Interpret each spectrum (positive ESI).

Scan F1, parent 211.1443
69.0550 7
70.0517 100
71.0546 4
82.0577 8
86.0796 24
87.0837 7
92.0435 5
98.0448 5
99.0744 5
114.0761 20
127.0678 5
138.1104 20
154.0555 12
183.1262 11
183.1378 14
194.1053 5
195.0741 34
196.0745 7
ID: Best ion formula, uncertain: C11H19N2O2+. This scan alone may not settle the call. Retention 1.1 min.

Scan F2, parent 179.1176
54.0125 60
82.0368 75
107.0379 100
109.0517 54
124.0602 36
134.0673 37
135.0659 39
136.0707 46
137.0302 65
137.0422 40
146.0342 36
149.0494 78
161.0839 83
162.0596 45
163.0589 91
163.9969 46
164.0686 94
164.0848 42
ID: Best ion formula, uncertain: C10H15N2O+. Another ion of the same compound would help confirm this. Much of the strong signal is not assigned to this ion. Retention 0.8 min.

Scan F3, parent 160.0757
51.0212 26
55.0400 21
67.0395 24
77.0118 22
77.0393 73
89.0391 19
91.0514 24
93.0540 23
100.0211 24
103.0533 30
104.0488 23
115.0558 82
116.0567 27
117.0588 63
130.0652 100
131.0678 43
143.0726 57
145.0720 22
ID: Likely formula C10H9NO ([M+H]+, ion C10H10NO+). Retention 0.5 min.

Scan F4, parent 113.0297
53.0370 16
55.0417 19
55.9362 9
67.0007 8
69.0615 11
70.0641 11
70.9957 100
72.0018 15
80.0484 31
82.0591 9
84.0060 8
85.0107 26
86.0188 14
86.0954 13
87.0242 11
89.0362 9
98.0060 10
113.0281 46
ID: Losses from the precursor: HCN to 86.0188. Retention 0.6 min.

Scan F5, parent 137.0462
55.0291 16 C2H3N2+ loss of C3H2N2O
69.0547 4
81.0465 6
82.0382 20 C3H4N3+ loss of C2HNO
82.0685 5
83.0423 5
92.0476 7
94.0395 18 C4H4N3+ loss of HNCO
94.0656 18
95.0189 7
96.0784 14
107.0718 4
110.0353 37 C4H4N3O+ loss of HCN
111.0395 7
119.0355 34 C5H3N4+ loss of H2O
120.0153 8
123.0694 9
137.0461 100 C5H5N4O+ (precursor)
ID: Likely formula C5H4N4O ([M+H]+, ion C5H5N4O+). This scan alone may not settle the call. Estimated probability 0.88. Retention 0.4 min.
Possible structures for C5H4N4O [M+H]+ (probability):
- Allopurinol, Oc1ncnc2n[nH]cc12 19%
- Hypoxanthine, Oc1ncnc2nc[nH]c12 8%
- 3-hydroxyimidazo[4,5-b]pyrazine, On1cnc2nccnc21 5%
- none of these 68%

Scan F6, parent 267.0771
87.0410 10
98.0571 5 C3H9NNaO+
110.0405 10
122.1026 9
127.1155 5
142.0831 9 C5H13NNaO2+
149.0944 5 C8H14NaO+
166.0714 10
176.0585 42
177.0479 8 C9H9N2S+ loss of CH7NaO3
178.9891 7 C5H4N2NaO2S+ loss of C5H12O
200.0961 7
203.0782 100 C9H12N2NaO2+ loss of CH4OS
204.0805 20
222.0912 5
225.0304 12 C7H10N2NaO3S+ loss of C3H6
242.0998 8
267.0766 62 C10H16N2NaO3S+ (precursor)
ID: Best ion formula, uncertain: C10H16N2NaO3S+. This scan alone may not settle the call. Estimated probability 0.69. Retention 0.5 min.
Possible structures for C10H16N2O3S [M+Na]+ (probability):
- Cyclo(L-Pro-OMet), C[S+]([O-])CCC1NC(=O)C2CCCN2C1=O 26%
- none of these 74%

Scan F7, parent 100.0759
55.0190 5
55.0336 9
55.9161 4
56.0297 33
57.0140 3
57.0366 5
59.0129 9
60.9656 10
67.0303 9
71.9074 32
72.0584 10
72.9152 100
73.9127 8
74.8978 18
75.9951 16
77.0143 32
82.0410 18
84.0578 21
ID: Composition C5H10NO+; not identified further. This scan alone may not settle the call. Retention 0.7 min.

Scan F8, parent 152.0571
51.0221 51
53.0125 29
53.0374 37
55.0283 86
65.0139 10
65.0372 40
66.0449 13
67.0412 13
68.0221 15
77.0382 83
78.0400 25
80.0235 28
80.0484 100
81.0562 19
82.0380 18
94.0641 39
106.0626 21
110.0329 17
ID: Best ion formula, uncertain: C5H6N5O+. Retention 0.4 min.

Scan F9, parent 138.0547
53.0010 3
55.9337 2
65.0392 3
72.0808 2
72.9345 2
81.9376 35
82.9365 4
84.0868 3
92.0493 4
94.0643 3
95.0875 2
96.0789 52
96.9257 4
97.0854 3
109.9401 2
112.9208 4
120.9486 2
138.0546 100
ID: Composition C7H8NO2+; not identified further. This scan alone may not settle the call. Retention 0.3 min.

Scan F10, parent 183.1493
54.0337 4 C3H4N+
56.0525 5
63.9522 4
68.0519 4
70.0658 100 C4H8N+
71.0610 10 C3H7N2+
71.0719 6
72.0469 14
80.0526 7
82.0141 6
86.0973 16 C5H12N+ loss of C5H7NO
96.0798 5 C6H10N+ loss of C4H9NO
127.0843 15
128.0582 8
138.1282 35 C9H16N+ loss of CH3NO
139.1282 7
140.1478 5
148.1136 8
ID: Likely formula C10H18N2O ([M+H]+, ion C10H19N2O+). Estimated probability 0.85. Retention 1.2 min.

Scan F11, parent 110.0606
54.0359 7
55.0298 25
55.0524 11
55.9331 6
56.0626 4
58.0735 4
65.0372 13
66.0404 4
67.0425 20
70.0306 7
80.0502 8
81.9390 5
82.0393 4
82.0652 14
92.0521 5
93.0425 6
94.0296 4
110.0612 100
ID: Losses from the precursor: CO to 82.0652, CH2O to 80.0502. By mass alone: 82.0652 C5H8N+, 80.0502 C5H6N+, 55.0298 C2H3N2+. Retention 0.4 min.

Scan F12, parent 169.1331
53.0070 3
55.0571 4
57.0718 9
58.0656 4
70.0650 100 C4H8N+ loss of C5H9NO
72.0806 6 C4H10N+ loss of C5H7NO
88.0767 5 C4H10NO+ loss of C5H7N
92.0466 3
108.1421 4
112.1111 4
124.1125 45 C8H14N+ loss of CH3NO
125.1148 6
128.0495 13
130.0612 5
141.1444 7
142.0315 6
142.0655 12
169.1347 5 C9H17N2O+ (precursor)
ID: Likely formula C9H16N2O ([M+H]+, ion C9H17N2O+). This scan alone may not settle the call. Estimated probability 0.77. Retention 1.0 min.

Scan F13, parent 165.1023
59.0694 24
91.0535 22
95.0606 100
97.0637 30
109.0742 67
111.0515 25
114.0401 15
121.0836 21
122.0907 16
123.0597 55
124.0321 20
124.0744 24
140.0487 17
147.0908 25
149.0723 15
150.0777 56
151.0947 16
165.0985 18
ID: Likely formula C9H12N2O ([M+H]+, ion C9H13N2O+). Retention 1.0 min.

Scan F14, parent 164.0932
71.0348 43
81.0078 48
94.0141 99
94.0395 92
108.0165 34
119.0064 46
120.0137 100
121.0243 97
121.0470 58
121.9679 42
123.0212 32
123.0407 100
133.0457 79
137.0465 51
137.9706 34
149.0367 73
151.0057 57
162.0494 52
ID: Composition C7H10N5+; not identified further. This scan alone may not settle the call. Retention 0.9 min.

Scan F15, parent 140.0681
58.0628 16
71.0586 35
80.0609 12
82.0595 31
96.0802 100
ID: Best ion formula, uncertain: C5H11NNaO2+. This scan alone may not settle the call. Retention 0.3 min.

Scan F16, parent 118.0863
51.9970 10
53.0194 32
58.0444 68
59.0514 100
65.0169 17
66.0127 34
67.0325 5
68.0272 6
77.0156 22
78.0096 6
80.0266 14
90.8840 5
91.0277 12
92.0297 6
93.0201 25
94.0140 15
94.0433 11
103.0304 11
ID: Best ion formula, uncertain: C5H12NO2+. This scan alone may not settle the call. Much of the strong signal is not assigned to this ion. Retention 0.8 min.

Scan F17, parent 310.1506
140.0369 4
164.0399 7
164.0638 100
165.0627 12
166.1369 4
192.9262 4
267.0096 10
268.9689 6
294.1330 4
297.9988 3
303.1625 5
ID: Best ion formula, uncertain: C13H20N5O4+. This scan alone may not settle the call. Much of the strong signal is not assigned to this ion. Retention 0.9 min.

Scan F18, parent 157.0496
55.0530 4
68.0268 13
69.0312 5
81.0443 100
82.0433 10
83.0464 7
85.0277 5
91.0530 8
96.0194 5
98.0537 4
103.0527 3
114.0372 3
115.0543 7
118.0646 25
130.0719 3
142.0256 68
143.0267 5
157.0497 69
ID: Composition C7H9O4+; not identified further. This scan alone may not settle the call. Retention 1.0 min.

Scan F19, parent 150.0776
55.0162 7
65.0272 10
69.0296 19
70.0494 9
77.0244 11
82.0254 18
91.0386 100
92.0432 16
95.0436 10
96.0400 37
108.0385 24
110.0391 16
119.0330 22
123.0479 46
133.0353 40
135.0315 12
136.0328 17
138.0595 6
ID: Best ion formula, uncertain: C6H8N5+. This scan alone may not settle the call. Retention 1.1 min.

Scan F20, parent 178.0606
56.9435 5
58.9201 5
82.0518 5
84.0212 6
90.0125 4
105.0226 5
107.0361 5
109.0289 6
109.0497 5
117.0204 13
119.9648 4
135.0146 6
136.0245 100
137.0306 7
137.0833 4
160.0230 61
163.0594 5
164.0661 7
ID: Best ion formula, uncertain: C8H8N3O2+. Much of the strong signal is not assigned to this ion. Retention 0.8 min.

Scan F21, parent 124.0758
53.0369 8 C4H5+ loss of C3H5NO
55.0519 4
55.9357 4
56.0494 9 C3H6N+ loss of C4H4O
65.0371 10 C5H5+ loss of C2H5NO
79.0539 21 C6H7+ loss of CH3NO
80.0510 17
81.0586 18
82.0628 9
95.0623 4
95.0760 6
96.0439 5 C5H6NO+ loss of C2H4
96.0807 5 C6H10N+ loss of CO
97.0732 7
106.0651 5 C7H8N+ loss of H2O
108.0442 9 C6H6NO+ loss of CH4
109.0520 4
124.0756 100 C7H10NO+ (precursor)
ID: Likely formula C7H9NO ([M+H]+, ion C7H10NO+). Estimated probability 0.71. Retention 0.6 min.
Possible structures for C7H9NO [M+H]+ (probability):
- 4-hydroxy-6-methylaniline, Cc1cc(O)ccc1N 7%
- 3-(2,3-dihydro-1H-pyrrol-4-yl)prop-2-enal, O=CC=CC1=CNCC1 5%
- none of these 88%

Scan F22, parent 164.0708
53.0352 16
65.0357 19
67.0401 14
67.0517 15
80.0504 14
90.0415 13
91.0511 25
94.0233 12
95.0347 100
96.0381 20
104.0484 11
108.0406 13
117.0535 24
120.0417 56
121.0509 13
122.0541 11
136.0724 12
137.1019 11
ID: Composition C9H10NO2+; not identified further. This scan alone may not settle the call. Much of the strong signal is not assigned to this ion. Retention 1.1 min.

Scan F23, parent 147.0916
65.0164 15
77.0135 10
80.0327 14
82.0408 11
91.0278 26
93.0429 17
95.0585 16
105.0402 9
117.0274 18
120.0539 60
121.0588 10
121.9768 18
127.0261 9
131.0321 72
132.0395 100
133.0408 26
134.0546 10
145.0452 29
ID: Best ion formula, uncertain: C9H11N2+. This scan alone may not settle the call. Retention 0.9 min.

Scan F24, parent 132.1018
55.0159 7
58.0646 91 C3H8N+ loss of C3H6O2
59.0726 29
60.0801 37 C3H10N+ loss of C3H4O2
61.0862 3
67.0181 5 C4H3O+ loss of C2H11NO
73.0279 30 C3H5O2+ loss of C3H9N
75.0341 5
77.0393 21
79.0507 3
107.0477 8
107.0733 5
119.9951 4
132.1014 100 C6H14NO2+ (precursor)
ID: Likely formula C6H13NO2 ([M+H]+, ion C6H14NO2+). Estimated probability 0.89. Retention 0.1 min.
Possible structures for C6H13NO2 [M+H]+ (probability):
- Beta-alanine betaine, C[N+](C)(C)CCC(=O)[O-] 55%
- none of these 45%

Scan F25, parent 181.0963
70.0559 38
71.0586 3
72.0713 4
81.0447 3
84.0333 14
98.0508 3
114.0409 4
125.0602 100 C7H9O2+ loss of C2H4N2
126.0616 4
127.0435 8
127.0626 4
128.0405 5
136.0862 4
153.0901 13
154.0536 30
179.0443 4
ID: Composition C9H13N2O2+; not identified further. This scan alone may not settle the call. Estimated probability 0.93. Retention 1.0 min.

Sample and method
Organism: Antarctic bacteria
Instrument: Agilent QTOF
Preparation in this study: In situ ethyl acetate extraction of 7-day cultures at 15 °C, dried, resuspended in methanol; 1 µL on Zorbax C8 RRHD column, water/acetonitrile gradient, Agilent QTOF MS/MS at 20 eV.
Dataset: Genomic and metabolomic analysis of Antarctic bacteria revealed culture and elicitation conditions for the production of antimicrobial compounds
